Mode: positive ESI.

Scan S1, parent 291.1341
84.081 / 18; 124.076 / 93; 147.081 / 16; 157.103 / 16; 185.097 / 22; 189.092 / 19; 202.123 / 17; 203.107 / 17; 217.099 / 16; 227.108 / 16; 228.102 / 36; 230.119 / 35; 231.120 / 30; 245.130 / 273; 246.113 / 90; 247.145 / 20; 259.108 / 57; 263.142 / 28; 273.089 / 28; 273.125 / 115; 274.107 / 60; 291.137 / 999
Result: Precursor loses NH3 to 274.107, CH4O to 259.108, CH3NO to 246.113, CH2O2 to 245.130. Fragments with one fitting formula: 124.076 C7H10NO+, 84.081 C5H10N+. No confident formula. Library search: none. Eluted at 5.5 min.

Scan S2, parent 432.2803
87.044 / 83 = C4H7O2+; 89.060 / 999 = C4H9O2+ from *CCOCCO; 104.107 / 41; 107.070 / 82 = C4H11O3+ from *OCCOCCO; 130.086 / 20; 131.070 / 16; 132.102 / 11; 133.086 / 658 = C6H13O3+ from *CCOCCOCCO; 146.119 / 15; 177.112 / 65 = C8H17O4+ from *CCOCCOCCOCCO; 204.102 / 14; 239.151 / 10; 260.165 / 17; 354.147 / 10; 368.122 / 10; 369.152 / 16; 372.153 / 11; 379.108 / 11; 386.134 / 14
Result: [M+NH4]+ of C18H38O10, probably Nonaethylene glycol, OCCOCCOCCOCCOCCOCCOCCOCCOCCO. Eluted at 5.5 min.
Structure candidates for C18H38O10 [M+NH4]+, most likely first: Nonaethylene glycol, OCCOCCOCCOCCOCCOCCOCCOCCOCCO (86%); other (14%)

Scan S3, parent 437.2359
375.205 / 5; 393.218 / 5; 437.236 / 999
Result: Best ion formula, uncertain: C18H38NaO10+. A better scan would help confirm this. Eluted at 5.5 min.

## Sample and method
Source given for the study: environmental samples
Instrument: Q Exactive
Preparation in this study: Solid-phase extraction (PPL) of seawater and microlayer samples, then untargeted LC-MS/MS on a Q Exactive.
Material: total organic matter
Setting: seaspray mesocosm
Extract: solid-phase extraction (PPL)
Data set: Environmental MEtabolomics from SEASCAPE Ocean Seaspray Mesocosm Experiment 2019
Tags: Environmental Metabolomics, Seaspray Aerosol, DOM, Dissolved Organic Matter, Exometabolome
